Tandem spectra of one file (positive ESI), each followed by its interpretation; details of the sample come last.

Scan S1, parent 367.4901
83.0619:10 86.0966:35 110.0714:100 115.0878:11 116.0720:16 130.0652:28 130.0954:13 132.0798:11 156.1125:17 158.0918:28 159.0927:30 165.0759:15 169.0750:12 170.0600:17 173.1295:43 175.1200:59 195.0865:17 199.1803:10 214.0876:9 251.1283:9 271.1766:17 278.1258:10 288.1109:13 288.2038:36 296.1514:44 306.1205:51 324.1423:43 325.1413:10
Small ions: 159.0927 C10H11N2+, 130.0652 C9H8N+, 110.0714 C5H8N3+, 86.0966 C5H12N+. Often a marker: 159.0927 (tryptophan immonium), 130.0652 (indole methylene), 110.0714 (histidine immonium); isomers are possible. Observed at 3.7 min.

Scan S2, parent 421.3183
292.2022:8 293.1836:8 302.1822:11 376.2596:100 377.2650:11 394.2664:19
Formula candidates: C23H41N4O3+, score 0.11. Observed at 6.2 min.

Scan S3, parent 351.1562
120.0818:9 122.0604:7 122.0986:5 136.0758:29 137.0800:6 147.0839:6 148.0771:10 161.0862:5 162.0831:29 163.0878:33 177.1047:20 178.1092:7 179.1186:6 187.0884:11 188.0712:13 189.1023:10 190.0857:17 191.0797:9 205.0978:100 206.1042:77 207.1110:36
Best ion formula, uncertain: C17H23N2O6+. Observed at 4.1 min.
Peaks:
205.0978 C11H13N2O2+
189.1023 C11H13N2O+
188.0712 C11H10NO2+
179.1186 C10H15N2O+
163.0878 C9H11N2O+
148.0771 C9H10NO+
136.0758 C8H10NO+
122.0604 C7H8NO+
120.0818 C8H10N+

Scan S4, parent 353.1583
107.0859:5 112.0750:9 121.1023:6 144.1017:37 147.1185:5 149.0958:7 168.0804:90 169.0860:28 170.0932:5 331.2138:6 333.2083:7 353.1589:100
Small ions: 170.0932 C7H12N3O2+, 107.0859 C8H11+. Observed at 5.7 min.

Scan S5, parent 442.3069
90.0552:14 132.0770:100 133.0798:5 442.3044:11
Best ion formula, uncertain: C26H40N3O3+. Likely class: Carboxylic acids and derivatives. Observed at 7.0 min.
Peaks:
442.3044 C26H40N3O3+ precursor
132.0770 C4H10N3O2+
90.0552 C3H8NO2+

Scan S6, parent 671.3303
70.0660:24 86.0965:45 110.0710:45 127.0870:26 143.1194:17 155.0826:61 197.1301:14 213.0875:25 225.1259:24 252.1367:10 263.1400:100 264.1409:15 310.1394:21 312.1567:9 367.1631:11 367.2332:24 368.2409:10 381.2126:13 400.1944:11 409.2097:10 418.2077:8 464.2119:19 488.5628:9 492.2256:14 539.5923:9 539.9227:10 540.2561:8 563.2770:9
Small ions: 127.0870 C6H11N2O+, 110.0710 C5H8N3+, 86.0965 C5H12N+, 70.0660 C4H8N+. Often a marker: 110.0710 (histidine immonium), 86.0965 (leucine or isoleucine immonium), 70.0660 (proline immonium); isomers are possible. Observed at 4.5 min.

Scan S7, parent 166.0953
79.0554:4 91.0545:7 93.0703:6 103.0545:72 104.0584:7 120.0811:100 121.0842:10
No confident match or formula. Observed at 0.5 min.

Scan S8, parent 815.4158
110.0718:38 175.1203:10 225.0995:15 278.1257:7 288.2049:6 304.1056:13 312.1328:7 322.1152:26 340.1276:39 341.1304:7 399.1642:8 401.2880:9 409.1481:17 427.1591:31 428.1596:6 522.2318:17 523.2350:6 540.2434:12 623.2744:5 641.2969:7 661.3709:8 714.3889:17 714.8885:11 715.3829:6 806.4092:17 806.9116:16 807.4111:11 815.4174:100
Small ions: 110.0718 C5H8N3+. Often a marker: 110.0718 (histidine immonium); isomers are possible. Observed at 4.5 min.

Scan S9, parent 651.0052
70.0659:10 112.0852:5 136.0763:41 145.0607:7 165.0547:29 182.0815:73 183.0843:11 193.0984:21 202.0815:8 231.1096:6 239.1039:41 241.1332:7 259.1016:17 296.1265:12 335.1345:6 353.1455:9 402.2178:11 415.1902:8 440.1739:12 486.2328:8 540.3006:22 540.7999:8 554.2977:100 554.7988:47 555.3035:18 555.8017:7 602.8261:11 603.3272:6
Small ions: 145.0607 C5H9N2O3+, 136.0763 C8H10NO+, 70.0659 C4H8N+. Often a marker: 136.0763 (tyrosine immonium); isomers are possible. Observed at 3.8 min.

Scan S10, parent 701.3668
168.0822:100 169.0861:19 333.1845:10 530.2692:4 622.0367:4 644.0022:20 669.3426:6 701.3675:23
Formula candidates: C41H48F3N4O3+, score 0.50. If right, neutral C41H47F3N4O3, [M+H]+. Observed at 5.9 min.

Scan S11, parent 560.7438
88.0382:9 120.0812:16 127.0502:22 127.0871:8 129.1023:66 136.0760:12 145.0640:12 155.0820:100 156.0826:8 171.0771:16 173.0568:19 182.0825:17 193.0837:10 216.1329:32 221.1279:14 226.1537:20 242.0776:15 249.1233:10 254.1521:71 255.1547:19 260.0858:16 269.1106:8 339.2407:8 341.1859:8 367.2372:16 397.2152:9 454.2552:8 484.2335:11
Small ions: 171.0771 C7H11N2O3+, 155.0820 C7H11N2O2+, 136.0760 C8H10NO+, 127.0871 C6H11N2O+, 127.0502 C5H7N2O2+, 120.0812 C8H10N+. Often a marker: 120.0812 (phenylalanine immonium); isomers are possible. Observed at 3.2 min.

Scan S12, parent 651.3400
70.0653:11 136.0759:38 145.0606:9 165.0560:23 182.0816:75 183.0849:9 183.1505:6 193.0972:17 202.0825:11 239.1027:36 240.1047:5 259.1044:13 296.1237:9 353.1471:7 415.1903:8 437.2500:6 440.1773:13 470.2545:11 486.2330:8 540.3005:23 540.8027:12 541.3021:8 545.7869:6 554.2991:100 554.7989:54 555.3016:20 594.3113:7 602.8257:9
Small ions: 145.0606 C5H9N2O3+, 136.0759 C8H10NO+, 70.0653 C4H8N+. Often a marker: 136.0759 (tyrosine immonium); isomers are possible. Observed at 3.8 min.

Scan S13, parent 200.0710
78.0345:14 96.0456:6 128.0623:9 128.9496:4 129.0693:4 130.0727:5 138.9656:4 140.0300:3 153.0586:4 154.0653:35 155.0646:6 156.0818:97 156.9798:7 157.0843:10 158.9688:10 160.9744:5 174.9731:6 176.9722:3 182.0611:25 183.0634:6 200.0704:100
Best ion formula, uncertain: C12H10NO2+. The call may need more than this one scan. Observed at 3.5 min.
Structure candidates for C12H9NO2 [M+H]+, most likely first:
3-quinolin-2-ylprop-2-enoic acid, O=C(O)C=Cc1ccc2ccccc2n1 0.52
none of these 0.48
Peaks:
200.0704 C12H10NO2+ precursor
182.0611 C12H8NO+ (H2O lost)
156.0818 C11H10N+ (CO2 lost)
154.0653 C11H8N+ (CH2O2 lost)
96.0456 C5H6NO+
78.0345 C5H4N+

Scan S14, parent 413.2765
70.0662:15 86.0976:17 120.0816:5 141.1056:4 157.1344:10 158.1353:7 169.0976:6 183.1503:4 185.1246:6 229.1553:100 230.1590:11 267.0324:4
Small ions: 169.0976 C8H13N2O2+, 157.1344 C8H17N2O+. Observed at 3.7 min.

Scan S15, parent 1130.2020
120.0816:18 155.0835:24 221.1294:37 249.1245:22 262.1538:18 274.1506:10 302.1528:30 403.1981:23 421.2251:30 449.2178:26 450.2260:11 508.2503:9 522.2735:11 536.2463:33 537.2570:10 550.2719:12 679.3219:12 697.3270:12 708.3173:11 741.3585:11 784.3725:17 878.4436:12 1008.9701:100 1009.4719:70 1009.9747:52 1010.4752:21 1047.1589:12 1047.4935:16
Small ions: 120.0816 C8H10N+. Often a marker: 120.0816 (phenylalanine immonium); isomers are possible. Observed at 5.1 min.

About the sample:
Source: Homo sapiens
Instrument: maXis
Material: blood plasma
Clinical group: HIV+, Lifetime MDD
Mdd onset: Before HIV
Data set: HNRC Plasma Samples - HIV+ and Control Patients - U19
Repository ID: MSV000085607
